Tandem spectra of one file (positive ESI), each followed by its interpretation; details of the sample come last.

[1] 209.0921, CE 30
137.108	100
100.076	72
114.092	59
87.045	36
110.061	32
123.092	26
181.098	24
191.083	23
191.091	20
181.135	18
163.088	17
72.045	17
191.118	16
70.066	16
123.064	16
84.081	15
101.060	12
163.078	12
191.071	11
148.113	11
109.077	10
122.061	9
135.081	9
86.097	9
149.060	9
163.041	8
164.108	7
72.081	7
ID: Likely formula C10H12N2O3 ([M+H]+, ion C10H13N2O3+).
Annotated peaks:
- 70.066 C4H8N+ (C6H5NO3 lost)
- 72.045 C3H6NO+ (C7H7NO2 lost)
- 72.081 C4H10N+ (C6H3NO3 lost)
- 84.081 C5H10N+ (C5H3NO3 lost)
- 87.045 C4H7O2+ (C6H6N2O lost)
- 100.076 C5H10NO+ (C5H3NO2 lost)
- 101.060 C5H9O2+ (C5H4N2O lost)
- 109.077 C6H9N2+ (C4H4O3 lost)
- 110.061 C6H8NO+ (C4H5NO2 lost)
- 122.061 C7H8NO+ (C3H5NO2 lost)
- 123.092 C7H11N2+ (C3H2O3 lost)
- 135.081 C9H11O+ (CH2N2O2 lost)
- 137.108 C8H13N2+ (C2O3 lost)
- 149.060 C9H9O2+ (CH4N2O lost)
- 163.041 C9H7O3+ (CH6N2 lost)
- 163.088 C9H11N2O+ (CH2O2 lost)
- 181.098 C9H13N2O2+ (CO lost)
- 191.083 C10H11N2O2+ (H2O lost)

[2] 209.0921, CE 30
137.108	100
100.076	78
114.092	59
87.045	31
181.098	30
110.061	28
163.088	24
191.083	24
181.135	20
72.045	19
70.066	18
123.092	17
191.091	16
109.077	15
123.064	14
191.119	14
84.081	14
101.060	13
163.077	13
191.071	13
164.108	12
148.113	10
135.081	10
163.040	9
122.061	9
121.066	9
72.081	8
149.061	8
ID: Likely formula C10H12N2O3 ([M+H]+, ion C10H13N2O3+).
Annotated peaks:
- 70.066 C4H8N+ (C6H5NO3 lost)
- 72.045 C3H6NO+ (C7H7NO2 lost)
- 72.081 C4H10N+ (C6H3NO3 lost)
- 84.081 C5H10N+ (C5H3NO3 lost)
- 87.045 C4H7O2+ (C6H6N2O lost)
- 100.076 C5H10NO+ (C5H3NO2 lost)
- 101.060 C5H9O2+ (C5H4N2O lost)
- 109.077 C6H9N2+ (C4H4O3 lost)
- 110.061 C6H8NO+ (C4H5NO2 lost)
- 121.066 C8H9O+ (C2H4N2O2 lost)
- 122.061 C7H8NO+ (C3H5NO2 lost)
- 123.092 C7H11N2+ (C3H2O3 lost)
- 135.081 C9H11O+ (CH2N2O2 lost)
- 137.108 C8H13N2+ (C2O3 lost)
- 149.061 C9H9O2+ (CH4N2O lost)
- 163.040 C9H7O3+ (CH6N2 lost)
- 163.088 C9H11N2O+ (CH2O2 lost)
- 181.098 C9H13N2O2+ (CO lost)
- 191.083 C10H11N2O2+ (H2O lost)

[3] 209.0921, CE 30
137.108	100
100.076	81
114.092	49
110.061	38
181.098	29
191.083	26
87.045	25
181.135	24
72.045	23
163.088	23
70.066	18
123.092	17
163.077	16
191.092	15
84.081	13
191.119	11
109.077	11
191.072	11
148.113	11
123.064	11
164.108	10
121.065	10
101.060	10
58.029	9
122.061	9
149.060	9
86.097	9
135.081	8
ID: Likely formula C10H12N2O3 ([M+H]+, ion C10H13N2O3+).
Annotated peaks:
- 58.029 C2H4NO+ (C8H9NO2 lost)
- 70.066 C4H8N+ (C6H5NO3 lost)
- 72.045 C3H6NO+ (C7H7NO2 lost)
- 84.081 C5H10N+ (C5H3NO3 lost)
- 87.045 C4H7O2+ (C6H6N2O lost)
- 100.076 C5H10NO+ (C5H3NO2 lost)
- 101.060 C5H9O2+ (C5H4N2O lost)
- 109.077 C6H9N2+ (C4H4O3 lost)
- 110.061 C6H8NO+ (C4H5NO2 lost)
- 121.065 C8H9O+ (C2H4N2O2 lost)
- 122.061 C7H8NO+ (C3H5NO2 lost)
- 123.092 C7H11N2+ (C3H2O3 lost)
- 135.081 C9H11O+ (CH2N2O2 lost)
- 137.108 C8H13N2+ (C2O3 lost)
- 149.060 C9H9O2+ (CH4N2O lost)
- 163.088 C9H11N2O+ (CH2O2 lost)
- 181.098 C9H13N2O2+ (CO lost)
- 191.083 C10H11N2O2+ (H2O lost)

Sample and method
Mass spectrometer: Thermo Orbitrap Exploris 480
Study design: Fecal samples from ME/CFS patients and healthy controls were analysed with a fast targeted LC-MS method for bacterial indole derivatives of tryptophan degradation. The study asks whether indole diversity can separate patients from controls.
This injection: material: feces; extract: 50% methanol, C18 solid phase extraction; clinical group: ME/CFS patient; condition: MECFS; chromatography: Reversed phase; CORTECS UPLC T3 (50 x 2.1mm, 1.6um)
Dataset: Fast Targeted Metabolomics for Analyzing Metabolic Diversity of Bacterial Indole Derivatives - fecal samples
